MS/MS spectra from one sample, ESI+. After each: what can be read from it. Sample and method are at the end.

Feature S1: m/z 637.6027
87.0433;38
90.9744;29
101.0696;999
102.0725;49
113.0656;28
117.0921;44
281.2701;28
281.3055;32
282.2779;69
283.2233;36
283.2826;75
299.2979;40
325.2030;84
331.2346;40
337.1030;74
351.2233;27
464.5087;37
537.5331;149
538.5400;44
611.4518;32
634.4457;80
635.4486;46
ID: Likely inorganic or metal-containing ion. A better scan would help confirm this. (p = 0.60). RT = 10.5 min

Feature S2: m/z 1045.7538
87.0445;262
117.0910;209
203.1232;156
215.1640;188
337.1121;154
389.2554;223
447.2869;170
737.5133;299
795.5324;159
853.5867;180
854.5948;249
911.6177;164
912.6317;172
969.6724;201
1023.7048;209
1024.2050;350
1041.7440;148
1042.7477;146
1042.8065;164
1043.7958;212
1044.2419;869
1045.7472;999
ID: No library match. No formula scored well. Low-mass fragments fit 117.0910 C6H13O2+, 87.0445 C4H7O2+. RT = 10.5 min

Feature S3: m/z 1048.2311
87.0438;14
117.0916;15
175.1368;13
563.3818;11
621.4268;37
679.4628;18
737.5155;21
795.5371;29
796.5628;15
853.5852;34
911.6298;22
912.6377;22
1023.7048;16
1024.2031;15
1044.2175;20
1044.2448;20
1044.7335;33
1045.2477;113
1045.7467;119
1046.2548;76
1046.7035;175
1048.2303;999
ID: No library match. No formula scored well. Low-mass fragments fit 117.0916 C6H13O2+, 87.0438 C4H7O2+. RT = 10.6 min

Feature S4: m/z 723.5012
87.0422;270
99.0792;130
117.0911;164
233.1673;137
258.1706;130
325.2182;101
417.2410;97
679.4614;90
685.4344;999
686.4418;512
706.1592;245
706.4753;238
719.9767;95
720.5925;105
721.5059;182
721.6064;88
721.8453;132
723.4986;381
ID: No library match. No formula scored well. Neutral losses: NH3 to 706.4753. Low-mass fragments fit 117.0911 C6H13O2+. RT = 10.7 min

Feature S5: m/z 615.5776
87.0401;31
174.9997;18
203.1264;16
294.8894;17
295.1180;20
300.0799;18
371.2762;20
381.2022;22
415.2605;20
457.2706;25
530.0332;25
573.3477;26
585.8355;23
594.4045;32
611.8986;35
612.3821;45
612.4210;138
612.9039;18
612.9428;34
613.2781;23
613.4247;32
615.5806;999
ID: Ion formula probably C38H76N2NaO2+. This ion alone may not settle the call. RT = 10.8 min

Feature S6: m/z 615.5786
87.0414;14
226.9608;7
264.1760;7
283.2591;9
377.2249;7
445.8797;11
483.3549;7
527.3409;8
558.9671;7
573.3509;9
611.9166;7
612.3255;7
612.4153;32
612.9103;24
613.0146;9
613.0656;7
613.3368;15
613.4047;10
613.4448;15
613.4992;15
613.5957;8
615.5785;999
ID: Ion formula probably C38H76N2NaO2+. This ion alone may not settle the call. RT = 10.9 min

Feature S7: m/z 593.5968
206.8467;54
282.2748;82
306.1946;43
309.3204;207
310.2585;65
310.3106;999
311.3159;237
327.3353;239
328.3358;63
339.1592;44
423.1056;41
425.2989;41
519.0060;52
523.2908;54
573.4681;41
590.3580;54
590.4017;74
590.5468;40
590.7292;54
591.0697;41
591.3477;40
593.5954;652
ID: [M+H]+ of C38H76N2O2; a weak lead is CCCCCCCCCCCCCCCCCC(=O)NCCNC(=O)CCCCCCCCCCCCCCCCC or something close to it. A better scan would help confirm this. (p = 0.62). RT = 10.9 min.
Peaks:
- 593.5954 C38H77N2O2+ (precursor)
- 327.3353 C20H43N2O+
- 310.3106 C20H40NO+
Structure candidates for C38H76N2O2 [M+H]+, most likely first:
- CCCCCCCCCCCCCCCCCC(=O)NCCNC(=O)CCCCCCCCCCCCCCCCC, p=62%
- CC(C)CCCCCCCCCCCCCCC(=O)NCCNC(=O)CCCCCCCCCCCCCCC(C)C, p=7%
- none of these, p=31%

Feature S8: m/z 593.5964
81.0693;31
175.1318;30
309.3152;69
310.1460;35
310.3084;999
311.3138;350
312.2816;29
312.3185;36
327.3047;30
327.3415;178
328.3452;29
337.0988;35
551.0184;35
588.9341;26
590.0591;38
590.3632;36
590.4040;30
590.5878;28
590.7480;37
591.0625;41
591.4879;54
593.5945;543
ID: [M+H]+ of C38H76N2O2; probably CCCCCCCCCCCCCCCCCC(=O)NCCNC(=O)CCCCCCCCCCCCCCCCC or a near isomer. Likely class: Fatty Acyls. (p = 0.71). RT = 10.9 min.
Peaks:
- 593.5945 C38H77N2O2+ (precursor)
- 310.3084 C20H40NO+
- 309.3152 C21H41O+
Structure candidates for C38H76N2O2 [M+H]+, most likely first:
- CCCCCCCCCCCCCCCCCC(=O)NCCNC(=O)CCCCCCCCCCCCCCCCC, p=71%
- none of these, p=29%

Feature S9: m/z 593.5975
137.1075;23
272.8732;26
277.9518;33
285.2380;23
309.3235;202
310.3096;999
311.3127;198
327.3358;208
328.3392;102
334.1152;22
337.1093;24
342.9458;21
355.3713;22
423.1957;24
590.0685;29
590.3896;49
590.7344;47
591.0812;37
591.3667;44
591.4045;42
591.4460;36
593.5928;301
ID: [M+H]+ of C38H76N2O2; a weak lead is CCCCCCCCCCCCCCCCCC(=O)NCCNC(=O)CCCCCCCCCCCCCCCCC or something close to it. A better scan would help confirm this. (p = 0.62). RT = 10.9 min.
Peaks:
- 593.5928 C38H77N2O2+ (precursor)
- 327.3358 C20H43N2O+
- 310.3096 C20H40NO+
Structure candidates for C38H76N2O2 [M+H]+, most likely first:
- CCCCCCCCCCCCCCCCCC(=O)NCCNC(=O)CCCCCCCCCCCCCCCCC, p=62%
- CC(C)CCCCCCCCCCCCCCC(=O)NCCNC(=O)CCCCCCCCCCCCCCC(C)C, p=5%
- none of these, p=33%

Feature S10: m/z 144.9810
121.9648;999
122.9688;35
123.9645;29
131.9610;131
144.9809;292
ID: Likely inorganic or metal-containing ion. (p = 0.80). RT = 11.0 min

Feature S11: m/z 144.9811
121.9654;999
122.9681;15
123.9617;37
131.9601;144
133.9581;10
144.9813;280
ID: Likely inorganic or metal-containing ion. (p = 0.80). RT = 11.0 min

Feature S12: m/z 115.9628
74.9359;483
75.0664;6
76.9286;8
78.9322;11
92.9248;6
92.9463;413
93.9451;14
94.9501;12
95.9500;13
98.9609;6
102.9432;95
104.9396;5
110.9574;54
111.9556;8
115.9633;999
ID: Likely inorganic or metal-containing ion. A better scan would help confirm this. (p = 0.77). RT = 11.1 min

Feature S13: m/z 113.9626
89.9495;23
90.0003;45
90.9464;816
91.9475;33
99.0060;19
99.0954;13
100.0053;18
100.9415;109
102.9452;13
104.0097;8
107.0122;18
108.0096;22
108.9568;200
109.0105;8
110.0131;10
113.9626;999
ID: Likely inorganic or metal-containing ion. (p = 0.80). RT = 11.1 min

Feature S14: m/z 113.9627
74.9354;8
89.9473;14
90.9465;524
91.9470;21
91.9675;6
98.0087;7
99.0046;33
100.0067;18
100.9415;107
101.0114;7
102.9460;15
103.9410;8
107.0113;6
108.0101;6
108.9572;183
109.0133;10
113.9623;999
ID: Likely inorganic or metal-containing ion. (p = 0.80). RT = 11.1 min

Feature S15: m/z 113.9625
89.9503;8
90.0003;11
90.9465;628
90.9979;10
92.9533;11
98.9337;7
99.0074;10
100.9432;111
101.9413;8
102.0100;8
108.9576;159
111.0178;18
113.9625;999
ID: Likely inorganic or metal-containing ion. (p = 0.80). RT = 11.1 min

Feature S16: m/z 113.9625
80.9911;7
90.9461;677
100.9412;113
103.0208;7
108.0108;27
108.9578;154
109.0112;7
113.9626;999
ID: Likely inorganic or metal-containing ion. (p = 0.80). RT = 11.1 min

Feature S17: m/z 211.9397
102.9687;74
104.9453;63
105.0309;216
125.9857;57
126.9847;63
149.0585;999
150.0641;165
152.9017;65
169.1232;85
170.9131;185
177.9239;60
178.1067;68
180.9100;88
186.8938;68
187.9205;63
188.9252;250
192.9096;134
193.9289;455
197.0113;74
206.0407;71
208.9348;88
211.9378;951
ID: Likely inorganic or metal-containing ion. A better scan would help confirm this. (p = 0.71). RT = 11.2 min

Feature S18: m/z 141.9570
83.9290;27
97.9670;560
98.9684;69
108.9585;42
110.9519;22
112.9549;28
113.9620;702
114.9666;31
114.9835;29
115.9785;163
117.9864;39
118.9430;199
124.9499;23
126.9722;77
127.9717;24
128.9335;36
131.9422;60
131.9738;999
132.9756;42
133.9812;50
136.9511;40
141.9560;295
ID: Likely inorganic or metal-containing ion. (p = 0.80). RT = 11.2 min

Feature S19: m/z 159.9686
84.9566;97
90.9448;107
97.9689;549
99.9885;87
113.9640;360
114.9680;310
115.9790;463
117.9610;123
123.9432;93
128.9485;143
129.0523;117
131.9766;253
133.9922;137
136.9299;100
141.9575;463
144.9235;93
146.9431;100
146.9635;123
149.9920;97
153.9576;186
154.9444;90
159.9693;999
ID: Likely inorganic or metal-containing ion. (p = 0.65). RT = 11.2 min

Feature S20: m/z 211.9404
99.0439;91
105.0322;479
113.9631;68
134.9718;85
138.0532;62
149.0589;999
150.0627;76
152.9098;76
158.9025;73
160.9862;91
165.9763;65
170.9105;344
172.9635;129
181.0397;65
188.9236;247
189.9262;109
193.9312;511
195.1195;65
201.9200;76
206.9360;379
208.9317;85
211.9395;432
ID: Likely inorganic or metal-containing ion. (p = 0.65). RT = 11.2 min

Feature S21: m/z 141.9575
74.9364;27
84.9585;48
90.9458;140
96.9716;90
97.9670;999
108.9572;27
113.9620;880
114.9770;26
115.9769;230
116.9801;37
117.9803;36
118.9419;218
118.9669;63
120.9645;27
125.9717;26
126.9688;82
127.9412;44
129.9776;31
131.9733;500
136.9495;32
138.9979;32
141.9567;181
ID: Likely inorganic or metal-containing ion. (p = 0.80). RT = 11.2 min

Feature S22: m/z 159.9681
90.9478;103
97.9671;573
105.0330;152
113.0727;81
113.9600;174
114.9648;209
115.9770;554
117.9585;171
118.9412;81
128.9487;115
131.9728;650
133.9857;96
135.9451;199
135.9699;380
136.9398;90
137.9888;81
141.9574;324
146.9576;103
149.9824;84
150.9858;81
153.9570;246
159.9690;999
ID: Likely inorganic or metal-containing ion. (p = 0.80). RT = 11.2 min

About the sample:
Sample origin: Homo sapiens
Acquired on: maXis
Study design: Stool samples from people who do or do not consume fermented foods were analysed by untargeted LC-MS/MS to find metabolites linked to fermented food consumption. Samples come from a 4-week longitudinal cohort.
Material: feces
Project: Danone fermentation study
Repository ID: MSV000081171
